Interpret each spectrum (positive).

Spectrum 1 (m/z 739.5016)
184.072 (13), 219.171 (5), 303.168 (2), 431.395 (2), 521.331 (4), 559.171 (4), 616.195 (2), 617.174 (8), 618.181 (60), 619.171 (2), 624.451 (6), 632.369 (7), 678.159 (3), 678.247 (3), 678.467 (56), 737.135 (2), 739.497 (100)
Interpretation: Tentative composition C41H71O11+. A better scan would help confirm this. Retention time: 3.1 min.

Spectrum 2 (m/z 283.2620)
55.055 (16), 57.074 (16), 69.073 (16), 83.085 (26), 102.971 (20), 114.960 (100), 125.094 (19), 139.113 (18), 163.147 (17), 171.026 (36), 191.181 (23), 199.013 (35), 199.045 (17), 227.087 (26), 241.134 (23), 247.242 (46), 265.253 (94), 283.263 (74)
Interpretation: Tentative composition C18H35O2+. Retention time: 3.1 min.

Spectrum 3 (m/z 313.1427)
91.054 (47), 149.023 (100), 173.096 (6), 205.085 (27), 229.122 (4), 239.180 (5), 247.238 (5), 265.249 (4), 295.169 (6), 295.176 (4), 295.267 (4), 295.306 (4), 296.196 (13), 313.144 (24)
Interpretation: Tentative formulas, best first: C19H21O4+ (score 0.78, explains 48%). Top candidate: [M+H]+ of C19H20O4. If C19H21O4+: peaks explained: 205.085 C12H13O3+, 173.096 C12H13O+, 149.023 C8H5O3+, 91.054 C7H7+. Retention time: 3.1 min.

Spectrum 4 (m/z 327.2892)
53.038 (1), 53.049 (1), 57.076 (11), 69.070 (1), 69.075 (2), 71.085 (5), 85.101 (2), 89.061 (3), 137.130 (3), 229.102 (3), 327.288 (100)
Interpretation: Tentative composition C20H39O3+. A better scan would help confirm this. Retention time: 3.2 min.

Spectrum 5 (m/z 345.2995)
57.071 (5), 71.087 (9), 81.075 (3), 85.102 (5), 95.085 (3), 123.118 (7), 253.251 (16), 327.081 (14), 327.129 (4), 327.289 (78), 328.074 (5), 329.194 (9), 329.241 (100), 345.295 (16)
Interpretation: Ion formula C20H41O4+; adduct and structure open. Much of the strong signal is not assigned to this ion. Retention time: 3.2 min.

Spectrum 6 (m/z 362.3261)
57.072 (5), 71.087 (5), 95.086 (3), 253.253 (23, C17H33O+), 271.263 (5, C17H35O2+), 327.289 (100, C20H39O3+), 345.300 (55, C20H41O4+), 351.308 (52), 362.328 (9, C20H44NO4+ (precursor))
Interpretation: Likely the lipid MG 17:0 (C20H40O4, [M+NH4]+). Retention time: 3.2 min.

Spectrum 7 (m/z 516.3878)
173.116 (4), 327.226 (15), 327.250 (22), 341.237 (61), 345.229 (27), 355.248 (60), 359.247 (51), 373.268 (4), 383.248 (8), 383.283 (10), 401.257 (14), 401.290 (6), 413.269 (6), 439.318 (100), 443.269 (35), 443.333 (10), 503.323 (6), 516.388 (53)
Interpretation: Tentative composition C28H54NO7+. A better scan would help confirm this. Much of the strong signal is not assigned to this ion. Retention time: 3.2 min.

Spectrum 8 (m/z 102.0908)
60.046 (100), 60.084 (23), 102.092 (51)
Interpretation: Tentative composition C5H12NO+. Retention time: 3.2 min.

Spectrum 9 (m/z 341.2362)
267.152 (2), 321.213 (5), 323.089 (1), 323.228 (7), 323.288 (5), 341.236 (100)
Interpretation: Ion formula C21H35NaP+; adduct and structure open. Possibly formed in the source. Retention time: 3.2 min.

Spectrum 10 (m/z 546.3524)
104.107 (4, C5H14NO+), 146.982 (2, C2H5NaO4P+), 184.075 (1), 341.308 (4), 353.327 (2), 355.247 (1), 369.288 (5), 377.231 (2), 399.323 (2), 417.283 (1), 487.280 (26, C23H45NaO7P+), 521.345 (37), 521.438 (2), 546.353 (100, C26H54NNaO7P+ (precursor))
Interpretation: Likely the lipid LPC 18:0 (C26H54NO7P, [M+Na]+). Retention time: 3.2 min.

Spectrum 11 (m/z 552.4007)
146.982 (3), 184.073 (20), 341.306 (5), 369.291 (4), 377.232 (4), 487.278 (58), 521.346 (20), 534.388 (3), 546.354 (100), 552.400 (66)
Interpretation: Ion formula C28H59NO7P+; adduct and structure open. Much of the strong signal is not assigned to this ion. Retention time: 3.2 min.

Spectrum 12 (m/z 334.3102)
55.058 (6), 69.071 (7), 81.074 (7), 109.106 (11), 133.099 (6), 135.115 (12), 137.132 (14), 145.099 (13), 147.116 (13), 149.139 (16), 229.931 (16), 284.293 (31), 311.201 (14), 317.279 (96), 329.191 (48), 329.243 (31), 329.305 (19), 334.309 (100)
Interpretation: Ion formula C22H40NO+; adduct and structure open. A better scan would help confirm this. Retention time: 3.3 min.

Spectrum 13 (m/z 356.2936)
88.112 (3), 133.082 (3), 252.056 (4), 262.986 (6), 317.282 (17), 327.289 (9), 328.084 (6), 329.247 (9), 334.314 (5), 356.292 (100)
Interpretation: Ion formula C22H39NNaO+; adduct and structure open. This ion alone may not settle the call. Retention time: 3.3 min.

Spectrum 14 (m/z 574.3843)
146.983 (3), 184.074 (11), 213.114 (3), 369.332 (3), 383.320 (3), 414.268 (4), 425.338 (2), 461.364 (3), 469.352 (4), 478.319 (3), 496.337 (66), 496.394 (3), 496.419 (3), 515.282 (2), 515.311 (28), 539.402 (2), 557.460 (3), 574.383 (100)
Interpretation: Tentative composition C28H58NNaO7P+. A better scan would help confirm this. Retention time: 3.4 min.

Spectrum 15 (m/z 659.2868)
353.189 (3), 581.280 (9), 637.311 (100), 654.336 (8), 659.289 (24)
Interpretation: Tentative composition C33H50NaO8P2+. Much of the strong signal is not assigned to this ion. Retention time: 3.4 min.

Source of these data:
Source: Mus musculus
Material: plasma
Time: 10 months
Treatment: maternal Western diet plus BPA
Dataset: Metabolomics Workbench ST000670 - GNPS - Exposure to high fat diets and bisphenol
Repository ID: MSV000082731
